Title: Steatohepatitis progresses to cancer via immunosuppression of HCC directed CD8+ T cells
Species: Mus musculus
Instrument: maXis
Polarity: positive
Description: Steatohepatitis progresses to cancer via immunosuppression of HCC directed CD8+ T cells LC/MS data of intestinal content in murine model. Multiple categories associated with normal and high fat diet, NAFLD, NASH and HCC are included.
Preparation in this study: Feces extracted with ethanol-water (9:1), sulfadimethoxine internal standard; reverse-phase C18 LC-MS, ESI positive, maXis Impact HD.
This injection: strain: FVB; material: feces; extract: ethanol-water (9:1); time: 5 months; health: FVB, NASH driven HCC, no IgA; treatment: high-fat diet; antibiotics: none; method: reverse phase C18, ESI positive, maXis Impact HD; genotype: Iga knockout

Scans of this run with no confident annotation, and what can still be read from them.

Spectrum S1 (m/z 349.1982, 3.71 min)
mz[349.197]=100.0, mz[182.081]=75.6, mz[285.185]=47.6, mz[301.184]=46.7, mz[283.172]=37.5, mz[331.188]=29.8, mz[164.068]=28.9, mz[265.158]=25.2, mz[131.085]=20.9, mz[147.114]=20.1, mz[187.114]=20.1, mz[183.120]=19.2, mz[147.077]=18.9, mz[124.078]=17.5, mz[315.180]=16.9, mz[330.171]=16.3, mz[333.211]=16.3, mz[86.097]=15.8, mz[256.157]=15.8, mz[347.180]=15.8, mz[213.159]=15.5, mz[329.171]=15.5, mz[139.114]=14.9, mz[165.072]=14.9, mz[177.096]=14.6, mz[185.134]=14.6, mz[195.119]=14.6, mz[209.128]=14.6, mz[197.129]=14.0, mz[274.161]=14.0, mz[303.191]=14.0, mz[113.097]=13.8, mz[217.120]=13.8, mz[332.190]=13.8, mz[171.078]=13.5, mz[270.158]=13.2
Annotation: Precursor loses H2O to 331.188, CH2O2 + H2O to 285.185. Small ions: 113.097 C7H13O+, 86.097 C5H12N+. Possible markers: 86.097 (leucine or isoleucine immonium).

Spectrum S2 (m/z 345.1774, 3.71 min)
mz[230.115]=100.0 <C14H16NO2+>, mz[202.123]=49.1 <C13H16NO+>, mz[343.166]=32.6, mz[231.118]=22.0, mz[181.103]=14.5, mz[203.132]=12.9, mz[343.106]=12.9, mz[166.058]=11.9, mz[291.193]=10.9, mz[265.150]=9.3, mz[253.121]=9.1 <C17H17O2+ (C2H8N2O2 lost)>, mz[131.050]=8.8 <C9H7O+>, mz[232.121]=8.5, mz[329.167]=8.0, mz[219.099]=7.3 <C13H15O3+>, mz[271.203]=7.2, mz[238.186]=7.0, mz[244.178]=7.0, mz[294.213]=6.5, mz[283.164]=6.4, mz[289.177]=6.2 <C18H25O3+ (CN2O lost)>, mz[321.832]=6.2, mz[330.188]=6.2, mz[119.058]=6.0, mz[130.080]=6.0, mz[263.164]=6.0 <C16H23O3+ (C3H2N2O lost)>, mz[295.140]=6.0, mz[301.167]=5.9, mz[184.091]=5.7, mz[303.193]=5.7, mz[309.205]=5.7, mz[327.685]=5.5, mz[128.060]=5.4, mz[155.060]=5.4 <C10H7N2+>, mz[195.125]=5.4, mz[225.118]=5.4
Annotation: Best ion formula, uncertain: C19H25N2O4+. This scan alone may not settle the call.
Ranked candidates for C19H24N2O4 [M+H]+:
- CC(C)C(NC(=O)C=Cc1ccccc1)C(=O)N1CCCC1C(=O)O (0.12)
- O=C(O)C1CCCN1C(=O)C1CCCN1C(=O)CCc1ccccc1 (in silico) (0.05)
- none of these (0.83)

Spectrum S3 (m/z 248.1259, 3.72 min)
mz[248.127]=100.0 <C14H18NO3+ (precursor)>, mz[116.071]=38.6 <C5H10NO2+>, mz[202.120]=11.0 <C13H16NO+ (CH2O2 lost)>, mz[105.069]=7.6 <C8H9+>, mz[231.166]=4.8, mz[231.064]=4.5, mz[203.138]=4.2, mz[151.036]=3.7, mz[219.101]=3.5 <C13H15O3+ (CH3N lost)>, mz[230.124]=3.0, mz[214.064]=2.7, mz[229.051]=2.7, mz[232.168]=2.6, mz[215.071]=2.5, mz[215.226]=2.5, mz[117.079]=2.4, mz[224.000]=2.4, mz[235.103]=2.4, mz[134.093]=2.3, mz[216.078]=2.3, mz[227.090]=2.3, mz[169.100]=2.2 <C13H13+ (CH5NO3 lost)>, mz[173.094]=2.2 <C12H13O+ (C2H5NO2 lost)>, mz[213.092]=2.2 <C14H13O2+ (H2O + NH3 lost)>, mz[93.072]=2.1, mz[135.061]=2.1, mz[142.124]=2.1, mz[195.136]=2.1, mz[206.156]=2.1, mz[166.121]=2.0 <C10H16NO+ (C4H2O2 lost)>, mz[195.069]=2.0, mz[201.131]=2.0, mz[95.049]=1.9 <C6H7O+>, mz[217.125]=1.9, mz[172.113]=1.8 <C12H14N+ (C2H4O3 lost)>, mz[119.078]=1.7
Annotation: C14H18NO3+; most likely C14H17NO3 as [M+H]+. No structure assigned. Likely class: Carboxylic acids and derivatives.

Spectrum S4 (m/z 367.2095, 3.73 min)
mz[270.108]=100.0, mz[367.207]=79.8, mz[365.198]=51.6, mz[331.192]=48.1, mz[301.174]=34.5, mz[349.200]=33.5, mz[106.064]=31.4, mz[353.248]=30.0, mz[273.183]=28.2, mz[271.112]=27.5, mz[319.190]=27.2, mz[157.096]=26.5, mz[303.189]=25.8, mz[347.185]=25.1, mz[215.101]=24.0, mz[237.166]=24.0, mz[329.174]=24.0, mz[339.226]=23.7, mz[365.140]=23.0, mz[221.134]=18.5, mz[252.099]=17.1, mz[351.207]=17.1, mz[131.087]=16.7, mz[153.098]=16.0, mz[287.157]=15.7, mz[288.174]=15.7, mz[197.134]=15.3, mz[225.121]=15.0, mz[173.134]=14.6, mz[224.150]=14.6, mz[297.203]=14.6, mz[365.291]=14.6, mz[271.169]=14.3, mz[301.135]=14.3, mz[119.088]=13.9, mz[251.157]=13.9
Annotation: Best ion formula, uncertain: C20H31O6+.

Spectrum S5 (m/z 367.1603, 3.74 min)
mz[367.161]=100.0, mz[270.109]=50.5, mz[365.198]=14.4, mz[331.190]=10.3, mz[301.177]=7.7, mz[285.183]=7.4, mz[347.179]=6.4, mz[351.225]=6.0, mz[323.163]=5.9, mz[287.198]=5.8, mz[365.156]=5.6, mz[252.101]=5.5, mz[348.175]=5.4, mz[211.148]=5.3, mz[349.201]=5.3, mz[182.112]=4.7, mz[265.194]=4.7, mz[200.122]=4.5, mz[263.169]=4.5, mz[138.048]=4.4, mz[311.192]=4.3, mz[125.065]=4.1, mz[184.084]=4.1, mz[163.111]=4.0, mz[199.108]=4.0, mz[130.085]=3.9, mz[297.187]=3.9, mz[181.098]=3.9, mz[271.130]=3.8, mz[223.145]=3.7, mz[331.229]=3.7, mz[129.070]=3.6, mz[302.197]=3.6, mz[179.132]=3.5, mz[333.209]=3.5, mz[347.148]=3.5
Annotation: Best ion formula, uncertain: C19H24N2NaO4+. This scan alone may not settle the call.

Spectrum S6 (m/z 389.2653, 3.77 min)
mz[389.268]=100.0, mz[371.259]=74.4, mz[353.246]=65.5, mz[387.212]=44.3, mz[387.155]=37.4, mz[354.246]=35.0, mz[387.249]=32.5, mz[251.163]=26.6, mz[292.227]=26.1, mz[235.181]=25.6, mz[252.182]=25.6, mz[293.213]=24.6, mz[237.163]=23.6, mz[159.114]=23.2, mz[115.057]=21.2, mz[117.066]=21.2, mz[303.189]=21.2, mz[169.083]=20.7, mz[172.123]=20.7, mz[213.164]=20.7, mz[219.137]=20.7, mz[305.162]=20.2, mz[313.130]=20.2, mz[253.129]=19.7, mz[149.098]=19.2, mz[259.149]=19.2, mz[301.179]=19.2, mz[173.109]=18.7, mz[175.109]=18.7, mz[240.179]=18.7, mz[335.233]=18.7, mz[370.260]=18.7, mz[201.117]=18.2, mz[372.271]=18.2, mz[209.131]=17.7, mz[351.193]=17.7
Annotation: The ion is C24H37O4+. This scan alone may not settle the call. Some main peaks are unassigned, so the spectrum may be mixed.

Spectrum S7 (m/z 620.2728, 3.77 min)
mz[620.275]=100.0 <C29H42N5O8S+ (precursor)>, mz[217.133]=41.5 <C13H17N2O+>, mz[233.094]=29.7, mz[245.125]=29.7, mz[261.091]=27.2, mz[86.099]=23.9, mz[618.379]=22.2, mz[167.084]=20.5, mz[367.163]=20.3, mz[360.187]=19.1, mz[116.070]=17.8 <C5H10NO2+>, mz[602.266]=17.4 <C29H40N5O7S+ (H2O lost)>, mz[297.166]=17.2, mz[340.121]=17.2, mz[345.173]=17.2, mz[520.270]=16.6, mz[270.108]=14.3 <C11H16N3O5+>, mz[120.084]=13.7 <C5H14NS+>, mz[136.075]=13.7 <C8H10NO+>, mz[618.302]=13.7, mz[129.104]=13.5, mz[263.137]=13.5 <C14H19N2O3+>, mz[159.091]=11.2 <C10H11N2+>, mz[492.766]=11.2, mz[600.316]=10.4, mz[375.237]=10.0, mz[521.283]=10.0 <C27H41N2O8+ (C2HN3S lost)>, mz[221.155]=9.6, mz[447.153]=9.6, mz[617.312]=9.6, mz[358.132]=9.5, mz[233.129]=9.3, mz[392.191]=9.3, mz[187.069]=9.1, mz[272.169]=8.9, mz[218.131]=8.7 <C9H20N3OS+>
Annotation: C29H42N5O8S+; most likely C29H41N5O8S as [M+H]+. No structure assigned. Likely class: Polypeptides. This scan alone may not settle the call.
Ranked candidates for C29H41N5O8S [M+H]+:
- CSCCC(NC(=O)C(N)CCC(=O)O)C(=O)N1CCCC1C(=O)NC(Cc1ccccc1)C(=O)N1CCCC1C(=O)O (in silico) (0.21)
- none of these (0.79)

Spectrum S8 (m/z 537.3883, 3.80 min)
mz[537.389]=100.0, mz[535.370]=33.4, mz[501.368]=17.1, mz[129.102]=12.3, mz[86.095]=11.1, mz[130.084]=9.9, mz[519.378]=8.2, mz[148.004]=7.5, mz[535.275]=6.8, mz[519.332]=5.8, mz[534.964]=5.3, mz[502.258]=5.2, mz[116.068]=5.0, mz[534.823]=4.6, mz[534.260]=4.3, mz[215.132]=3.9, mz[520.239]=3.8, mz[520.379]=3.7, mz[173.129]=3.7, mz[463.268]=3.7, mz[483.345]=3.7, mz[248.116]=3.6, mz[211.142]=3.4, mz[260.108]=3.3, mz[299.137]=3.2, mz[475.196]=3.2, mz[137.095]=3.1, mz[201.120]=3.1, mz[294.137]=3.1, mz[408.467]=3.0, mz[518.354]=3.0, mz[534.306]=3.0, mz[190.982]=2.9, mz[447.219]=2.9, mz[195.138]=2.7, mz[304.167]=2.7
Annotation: Best ion formula, uncertain: C30H53N2O6+.

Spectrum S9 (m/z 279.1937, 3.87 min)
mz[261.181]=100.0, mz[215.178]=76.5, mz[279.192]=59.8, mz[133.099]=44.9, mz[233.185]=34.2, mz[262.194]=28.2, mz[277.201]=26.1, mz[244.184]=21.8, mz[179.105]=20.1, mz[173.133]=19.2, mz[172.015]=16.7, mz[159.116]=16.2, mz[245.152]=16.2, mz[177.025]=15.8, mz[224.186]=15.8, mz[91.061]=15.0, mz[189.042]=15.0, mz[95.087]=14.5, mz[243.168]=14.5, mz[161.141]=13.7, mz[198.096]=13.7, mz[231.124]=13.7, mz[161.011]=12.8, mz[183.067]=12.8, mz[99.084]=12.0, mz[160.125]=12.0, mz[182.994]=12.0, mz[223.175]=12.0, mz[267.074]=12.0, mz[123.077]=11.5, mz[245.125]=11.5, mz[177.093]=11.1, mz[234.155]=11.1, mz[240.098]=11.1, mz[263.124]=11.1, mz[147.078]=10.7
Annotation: The ion is C17H27O3+.

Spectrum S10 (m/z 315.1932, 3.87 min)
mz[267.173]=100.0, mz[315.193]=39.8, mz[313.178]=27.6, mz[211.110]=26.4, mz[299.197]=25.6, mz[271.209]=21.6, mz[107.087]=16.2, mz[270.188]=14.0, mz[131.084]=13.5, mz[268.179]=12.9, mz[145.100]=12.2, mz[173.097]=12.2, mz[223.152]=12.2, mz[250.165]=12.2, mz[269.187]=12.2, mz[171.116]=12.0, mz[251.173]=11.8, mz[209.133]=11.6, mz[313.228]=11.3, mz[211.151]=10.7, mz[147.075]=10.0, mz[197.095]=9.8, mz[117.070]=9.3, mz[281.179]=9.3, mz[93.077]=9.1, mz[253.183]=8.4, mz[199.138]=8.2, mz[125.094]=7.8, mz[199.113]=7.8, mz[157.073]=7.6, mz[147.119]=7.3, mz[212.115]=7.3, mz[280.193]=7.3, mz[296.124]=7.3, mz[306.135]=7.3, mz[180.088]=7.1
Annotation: C20H27O3+; most likely C20H26O3 as [M+H]+. No structure assigned.

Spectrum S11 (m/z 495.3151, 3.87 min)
mz[213.121]=100.0 <C10H17N2O3+>, mz[184.071]=14.1 <C7H10N3O3+>, mz[312.190]=11.3 <C15H26N3O4+>, mz[214.123]=10.0, mz[480.278]=9.3, mz[116.072]=7.4 <C5H10NO2+>, mz[169.133]=5.9 <C9H17N2O+>, mz[156.137]=5.5, mz[495.321]=5.3 <C25H43N4O6+ (precursor)>, mz[283.200]=4.8 <C15H27N2O3+>, mz[190.084]=4.5, mz[414.216]=4.0, mz[481.273]=4.0, mz[304.156]=3.9, mz[492.329]=3.7, mz[478.293]=3.5, mz[493.254]=3.2
Annotation: Best ion formula, uncertain: C25H43N4O6+.

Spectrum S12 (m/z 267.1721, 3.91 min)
mz[211.110]=100.0 <C15H15O+ (C4H8 lost)>, mz[267.173]=99.1 <C19H23O+ (precursor)>, mz[168.092]=33.9, mz[249.162]=22.2 <C19H21+ (H2O lost)>, mz[169.099]=20.5, mz[173.094]=19.9 <C12H13O+ (C7H10 lost)>, mz[209.132]=18.4 <C16H17+ (C3H6O lost)>, mz[183.121]=16.2, mz[187.111]=15.5 <C13H15O+ (C6H8 lost)>, mz[223.150]=15.3 <C17H19+ (C2H4O lost)>, mz[167.083]=14.9, mz[212.108]=13.8, mz[170.102]=12.9, mz[195.117]=11.2 <C15H15+ (C4H8O lost)>, mz[225.123]=11.0, mz[196.116]=9.7, mz[250.178]=9.5, mz[115.046]=8.9, mz[181.101]=8.0 <C14H13+ (C5H10O lost)>, mz[239.172]=7.4, mz[167.049]=7.1 <C12H7O+>, mz[188.111]=7.1, mz[158.104]=6.9, mz[207.115]=6.9 <C16H15+ (C3H8O lost)>, mz[239.151]=6.5, mz[149.054]=6.0, mz[210.141]=5.8, mz[98.977]=5.6, mz[238.169]=5.6, mz[135.115]=5.4 <C10H15+>, mz[150.107]=5.2, mz[182.110]=5.2, mz[247.240]=5.0, mz[159.113]=4.8, mz[166.068]=4.8, mz[89.063]=4.7
Annotation: Best ion formula, uncertain: C19H23O+.
Ranked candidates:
- Methyltrienolone, CC1(O)CCC2C3CCC4=CC(=O)CCC4=C3C=CC21C as [M+H-H2O]+ (0.07)
- CC(C)=C(C)C12CCC(=O)C(C)=C1c1ccccc1C2 as [M+H]+ (0.04)
- CC1CC=C2C3=C(CCC21)C1(C)CCC(=O)C=C1C=C3 as [M+H]+ (0.03)
- none of these (0.86)

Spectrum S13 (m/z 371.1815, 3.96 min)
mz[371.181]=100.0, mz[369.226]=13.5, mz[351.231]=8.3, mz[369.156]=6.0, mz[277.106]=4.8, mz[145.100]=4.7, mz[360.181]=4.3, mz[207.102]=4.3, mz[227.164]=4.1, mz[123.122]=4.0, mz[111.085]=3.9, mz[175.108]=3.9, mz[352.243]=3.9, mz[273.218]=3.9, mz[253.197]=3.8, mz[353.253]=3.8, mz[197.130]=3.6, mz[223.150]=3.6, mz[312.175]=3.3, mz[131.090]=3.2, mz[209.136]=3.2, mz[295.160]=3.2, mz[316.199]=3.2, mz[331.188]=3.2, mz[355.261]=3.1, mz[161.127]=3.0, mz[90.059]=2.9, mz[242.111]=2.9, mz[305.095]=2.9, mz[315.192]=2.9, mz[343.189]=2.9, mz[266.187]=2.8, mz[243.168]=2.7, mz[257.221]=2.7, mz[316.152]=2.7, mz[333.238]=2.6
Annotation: The ion is C20H28NaO5+. Another ion of the same compound would help confirm this.

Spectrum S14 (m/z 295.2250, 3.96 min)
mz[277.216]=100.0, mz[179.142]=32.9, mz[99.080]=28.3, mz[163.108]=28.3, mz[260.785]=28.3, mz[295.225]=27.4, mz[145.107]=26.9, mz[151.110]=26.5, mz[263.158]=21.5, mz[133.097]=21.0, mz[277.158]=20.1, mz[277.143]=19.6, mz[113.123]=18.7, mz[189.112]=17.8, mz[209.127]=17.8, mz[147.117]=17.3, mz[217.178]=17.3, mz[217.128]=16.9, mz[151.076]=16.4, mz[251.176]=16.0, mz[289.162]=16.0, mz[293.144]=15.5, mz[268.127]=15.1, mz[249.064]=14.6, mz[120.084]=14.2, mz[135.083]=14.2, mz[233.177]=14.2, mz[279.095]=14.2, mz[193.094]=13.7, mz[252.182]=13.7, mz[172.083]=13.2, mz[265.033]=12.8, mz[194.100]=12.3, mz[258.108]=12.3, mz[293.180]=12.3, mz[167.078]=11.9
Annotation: The ion is C18H31O3+. Some main peaks are unassigned, so the spectrum may be mixed.

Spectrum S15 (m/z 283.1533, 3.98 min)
mz[193.084]=100.0 <C11H13O3+ (C4H10O2 lost)>, mz[205.084]=38.7 <C12H13O3+ (C3H10O2 lost)>, mz[151.039]=34.0 <C8H7O3+>, mz[247.131]=30.6 <C15H19O3+ (2 H2O lost)>, mz[194.087]=19.0, mz[165.057]=15.7, mz[248.135]=15.0, mz[219.142]=14.8, mz[183.096]=13.2, mz[187.073]=12.5 <C12H11O2+ (C3H12O3 lost)>, mz[267.194]=10.7, mz[220.104]=10.1, mz[221.153]=9.6 <C14H21O2+ (CH2O3 lost)>, mz[111.118]=7.8 <C8H15+>, mz[139.074]=7.8 <C8H11O2+>, mz[147.067]=7.8, mz[255.092]=7.8, mz[192.105]=7.6, mz[211.092]=7.4, mz[245.188]=7.4, mz[259.133]=6.9, mz[163.154]=6.7, mz[236.073]=6.7, mz[255.114]=6.7, mz[206.093]=6.5, mz[175.084]=6.3, mz[192.988]=5.8, mz[266.258]=5.8, mz[283.155]=5.8 <C15H23O5+ (precursor)>, mz[107.048]=5.6 <C7H7O+>, mz[121.101]=5.6 <C9H13+>, mz[204.166]=5.6, mz[209.128]=5.6, mz[223.071]=5.6, mz[123.123]=5.4, mz[236.164]=5.4
Annotation: C15H23O5+; most likely C15H22O5 as [M+H]+. No structure assigned.

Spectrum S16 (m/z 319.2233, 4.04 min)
mz[317.210]=100.0, mz[163.146]=19.0 <C12H19+>, mz[175.111]=18.0 <C12H15O+>, mz[273.221]=16.3 <C19H29O+ (CH2O2 lost)>, mz[131.085]=15.6 <C10H11+>, mz[145.101]=15.1 <C11H13+>, mz[193.122]=13.3 <C12H17O2+>, mz[271.202]=13.3, mz[95.086]=12.6 <C7H11+>, mz[161.132]=11.3 <C12H17+>, mz[223.174]=11.3, mz[119.085]=10.4 <C9H11+>, mz[261.182]=10.4 <C17H25O2+ (C3H6O lost)>, mz[171.113]=10.3, mz[317.161]=10.3, mz[149.097]=10.1 <C10H13O+>, mz[215.175]=9.7, mz[301.223]=9.4, mz[149.134]=8.7, mz[201.121]=8.6, mz[207.144]=8.6, mz[147.123]=7.9, mz[317.094]=7.9, mz[76.041]=7.6, mz[133.099]=7.6 <C10H13+>, mz[163.110]=7.6 <C11H15O+>, mz[302.208]=7.2, mz[130.084]=7.1, mz[191.113]=7.1, mz[263.153]=7.1, mz[262.195]=6.9, mz[271.135]=6.9, mz[299.194]=6.9, mz[243.215]=6.7, mz[244.225]=6.7, mz[261.099]=6.6
Annotation: Best ion formula, uncertain: C20H31O3+.
